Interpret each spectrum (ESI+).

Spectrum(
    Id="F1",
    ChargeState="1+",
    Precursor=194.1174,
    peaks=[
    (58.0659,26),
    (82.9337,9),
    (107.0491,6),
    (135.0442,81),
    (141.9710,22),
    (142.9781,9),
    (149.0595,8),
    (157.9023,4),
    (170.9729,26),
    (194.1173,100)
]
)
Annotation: Ion formula C11H16NO2+; adduct and structure open. A better scan would help confirm this. It comes off at 3.0 min.
Peak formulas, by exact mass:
  58.0659 C3H8N+ (loss of C8H8O2)
  107.0491 C7H7O+ (loss of C4H9NO)
  135.0442 C8H7O2+ (loss of C3H9N)
  149.0595 C9H9O2+ (loss of C2H7N)
  194.1173 precursor

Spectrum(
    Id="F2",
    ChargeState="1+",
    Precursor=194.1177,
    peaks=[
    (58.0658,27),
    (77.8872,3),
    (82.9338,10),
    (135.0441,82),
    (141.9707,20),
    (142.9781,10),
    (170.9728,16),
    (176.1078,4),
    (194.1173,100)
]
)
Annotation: Ion formula C11H16NO2+; adduct and structure open. A better scan would help confirm this. It comes off at 3.4 min.
Peak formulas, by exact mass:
  58.0658 C3H8N+ (loss of C8H8O2)
  135.0441 C8H7O2+ (loss of C3H9N)
  176.1078 C11H14NO+ (loss of H2O)
  194.1173 precursor

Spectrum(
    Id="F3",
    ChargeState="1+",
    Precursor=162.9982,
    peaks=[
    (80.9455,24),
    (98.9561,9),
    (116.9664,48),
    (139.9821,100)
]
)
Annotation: Likely inorganic or metal-containing ion. It comes off at 3.3 min.

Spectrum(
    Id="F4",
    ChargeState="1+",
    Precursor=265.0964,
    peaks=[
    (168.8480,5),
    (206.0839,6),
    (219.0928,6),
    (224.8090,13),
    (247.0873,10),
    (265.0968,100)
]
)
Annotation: C16H13N2O2+; most likely C16H12N2O2 as [M+H]+. No structure assigned. A better scan would help confirm this. It comes off at 3.1 min.
Peak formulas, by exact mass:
  206.0839 C14H10N2+•
  219.0928 C15H11N2+ (loss of CH2O2)
  247.0873 C16H11N2O+ (loss of H2O)
  265.0968 precursor
Possible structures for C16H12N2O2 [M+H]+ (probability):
  Perlolyrine, OCc1ccc(-c2nccc3c2[nH]c2ccccc23)o1: 0.29
  [2-(9H-pyrido[3,4-b]indol-1-yl)furan-3-yl]methanol, OCc1ccoc1-c1nccc2c1[nH]c1ccccc12: 0.19
  OCc1ccc(-c2nccc3[nH]c4ccccc4c23)o1: 0.05
  not listed: 0.47

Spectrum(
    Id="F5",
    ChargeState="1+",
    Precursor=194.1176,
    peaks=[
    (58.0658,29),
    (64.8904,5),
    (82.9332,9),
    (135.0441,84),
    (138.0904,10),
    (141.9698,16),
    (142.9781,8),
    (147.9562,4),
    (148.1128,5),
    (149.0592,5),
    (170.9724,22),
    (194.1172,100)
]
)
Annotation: C11H16NO2+; most likely C11H15NO2 as [M+H]+. No structure assigned. A better scan would help confirm this. It comes off at 3.2 min.
Peak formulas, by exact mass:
  58.0658 C3H8N+ (loss of C8H8O2)
  135.0441 C8H7O2+ (loss of C3H9N)
  148.1128 C10H14N+ (loss of CH2O2)
  149.0592 C9H9O2+ (loss of C2H7N)
  194.1172 precursor
Possible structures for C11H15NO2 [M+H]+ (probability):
  2-phenyl-2-(propylamino)acetic acid, CCCNC(C(=O)O)c1ccccc1: 0.10
  not listed: 0.90

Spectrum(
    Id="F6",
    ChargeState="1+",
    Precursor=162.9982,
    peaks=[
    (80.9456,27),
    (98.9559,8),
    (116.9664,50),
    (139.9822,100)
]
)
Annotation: Likely inorganic or metal-containing ion. It comes off at 3.1 min.

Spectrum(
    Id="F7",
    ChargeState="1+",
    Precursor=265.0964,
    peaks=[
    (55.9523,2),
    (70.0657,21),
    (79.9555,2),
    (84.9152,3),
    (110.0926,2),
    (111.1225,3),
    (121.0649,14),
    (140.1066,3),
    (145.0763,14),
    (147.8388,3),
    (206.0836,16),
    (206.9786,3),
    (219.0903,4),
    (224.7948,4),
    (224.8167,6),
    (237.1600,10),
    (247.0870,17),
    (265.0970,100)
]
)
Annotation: Ion formula C16H13N2O2+; adduct and structure open. A better scan would help confirm this. It comes off at 3.0 min.

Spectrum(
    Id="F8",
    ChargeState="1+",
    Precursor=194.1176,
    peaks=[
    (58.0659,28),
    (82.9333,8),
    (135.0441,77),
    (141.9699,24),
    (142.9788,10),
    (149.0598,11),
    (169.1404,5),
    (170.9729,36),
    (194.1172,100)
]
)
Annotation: Ion formula C11H16NO2+; adduct and structure open. A better scan would help confirm this. It comes off at 3.3 min.
Peak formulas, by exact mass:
  58.0659 C3H8N+ (loss of C8H8O2)
  135.0441 C8H7O2+ (loss of C3H9N)
  149.0598 C9H9O2+ (loss of C2H7N)
  194.1172 precursor

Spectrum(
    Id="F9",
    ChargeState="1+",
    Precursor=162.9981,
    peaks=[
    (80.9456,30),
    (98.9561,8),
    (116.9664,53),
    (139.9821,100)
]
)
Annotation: Likely inorganic or metal-containing ion. It comes off at 3.4 min.

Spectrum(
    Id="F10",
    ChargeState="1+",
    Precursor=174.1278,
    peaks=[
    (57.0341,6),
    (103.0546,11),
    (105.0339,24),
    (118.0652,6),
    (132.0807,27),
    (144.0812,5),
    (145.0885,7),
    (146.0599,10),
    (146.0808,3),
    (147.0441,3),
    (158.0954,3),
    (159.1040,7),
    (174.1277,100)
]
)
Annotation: [M+H]+ of C12H15N; probably 2,2,4-Trimethyl-1,2-dihydroquinoline, CC1=CC(C)(C)Nc2ccccc21 or a near isomer. It comes off at 3.0 min.
Peak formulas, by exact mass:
  103.0546 C8H7+ (loss of C4H9N)
  118.0652 C8H8N+ (loss of C4H8)
  132.0807 C9H10N+ (loss of C3H6)
  144.0812 C10H10N+ (loss of C2H6)
  145.0885 C10H11N+•
  159.1040 C11H13N+•
  174.1277 precursor
Possible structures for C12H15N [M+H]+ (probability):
  2,2,4-Trimethyl-1,2-dihydroquinoline, CC1=CC(C)(C)Nc2ccccc21: 0.37
  not listed: 0.63

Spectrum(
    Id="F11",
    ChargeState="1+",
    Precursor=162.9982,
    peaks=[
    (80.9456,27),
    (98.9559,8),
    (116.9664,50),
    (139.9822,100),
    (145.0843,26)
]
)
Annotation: Likely inorganic or metal-containing ion. It comes off at 3.0 min.

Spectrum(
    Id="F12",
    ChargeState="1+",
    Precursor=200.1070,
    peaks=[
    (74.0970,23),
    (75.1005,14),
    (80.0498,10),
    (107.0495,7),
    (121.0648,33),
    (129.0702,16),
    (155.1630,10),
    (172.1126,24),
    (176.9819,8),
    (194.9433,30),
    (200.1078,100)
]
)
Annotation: Best ion formula, uncertain: C13H14NO+. It comes off at 3.1 min.
Peak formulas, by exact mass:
  80.0498 C5H6N+ (loss of C8H8O)
  107.0495 C7H7O+ (loss of C6H7N)
  121.0648 C8H9O+ (loss of C5H5N)
  129.0702 C10H9+ (loss of C3H5NO)
  172.1126 C12H14N+ (loss of CO)
  200.1078 precursor

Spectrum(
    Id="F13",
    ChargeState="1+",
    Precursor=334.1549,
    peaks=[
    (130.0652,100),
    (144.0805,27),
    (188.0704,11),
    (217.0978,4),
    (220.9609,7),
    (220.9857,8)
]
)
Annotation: [M+H]+ of C20H19N3O2; best candidate, uncertain: O=C(O)C(Cc1c[nH]c2ccccc12)NCc1c[nH]c2ccccc12. It comes off at 3.2 min.
Peak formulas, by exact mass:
  130.0652 C9H8N+
  144.0805 C10H10N+ (loss of C10H10N2O2)
  188.0704 C11H10NO2+ (loss of C9H10N2)
Possible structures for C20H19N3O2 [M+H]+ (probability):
  O=C(O)C(Cc1c[nH]c2ccccc12)NCc1c[nH]c2ccccc12: 0.67
  not listed: 0.33

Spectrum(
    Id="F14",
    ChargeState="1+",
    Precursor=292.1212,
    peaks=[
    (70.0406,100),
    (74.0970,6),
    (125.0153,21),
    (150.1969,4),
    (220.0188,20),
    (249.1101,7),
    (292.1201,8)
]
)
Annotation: [M+H]+ of C15H18ClN3O; best candidate, uncertain: Uniconazole, CC(C)(C)C(O)C(=Cc1ccc(Cl)cc1)n1cncn1. It comes off at 3.1 min.
Peak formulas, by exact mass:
  74.0970 C4H12N+
  125.0153 C7H6Cl+ (loss of C8H13N3O)
  292.1201 precursor
Possible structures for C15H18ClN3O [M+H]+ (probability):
  Uniconazole, CC(C)(C)C(O)C(=Cc1ccc(Cl)cc1)n1cncn1: 0.64
  CC(C)(C)C(O)C(=Cc1ccc(Cl)cc1)n1cnnc1: 0.03
  not listed: 0.33

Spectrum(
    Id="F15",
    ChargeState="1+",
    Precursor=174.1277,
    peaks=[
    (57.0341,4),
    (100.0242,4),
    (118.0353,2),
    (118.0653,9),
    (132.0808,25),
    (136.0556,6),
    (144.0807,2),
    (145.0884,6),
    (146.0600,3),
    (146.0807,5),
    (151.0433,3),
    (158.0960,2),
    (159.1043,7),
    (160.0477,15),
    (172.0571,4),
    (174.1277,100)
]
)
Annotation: C12H16N+; most likely C12H15N as [M+H]+. No structure assigned. A better scan would help confirm this. It comes off at 2.9 min.
Peak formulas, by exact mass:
  118.0653 C8H8N+ (loss of C4H8)
  132.0808 C9H10N+ (loss of C3H6)
  144.0807 C10H10N+ (loss of C2H6)
  145.0884 C10H11N+•
  158.0960 C11H12N+ (loss of CH4)
  159.1043 C11H13N+•
  174.1277 precursor
Possible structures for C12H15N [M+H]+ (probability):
  2,2,4-Trimethyl-1,2-dihydroquinoline, CC1=CC(C)(C)Nc2ccccc21: 0.17
  not listed: 0.83

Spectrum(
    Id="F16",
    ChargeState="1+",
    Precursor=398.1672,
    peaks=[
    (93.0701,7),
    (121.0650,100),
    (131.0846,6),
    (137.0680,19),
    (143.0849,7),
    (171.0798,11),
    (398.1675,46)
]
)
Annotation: Best ion formula, uncertain: C19H25N3NaO5+. A better scan would help confirm this. It comes off at 3.0 min.
Peak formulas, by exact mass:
  93.0701 C7H9+
  121.0650 C8H9O+
  137.0680 C5H10N2NaO+
  143.0849 C11H11+
  171.0798 C12H11O+
  398.1675 precursor

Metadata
Species: Escherichia coli
MS platform: Q Exactive HF
Preparation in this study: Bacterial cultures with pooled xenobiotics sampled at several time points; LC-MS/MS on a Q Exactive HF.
Method: Q Exactive HF
Treatment: control (no xenobiotics)
Time: time point 6
Project: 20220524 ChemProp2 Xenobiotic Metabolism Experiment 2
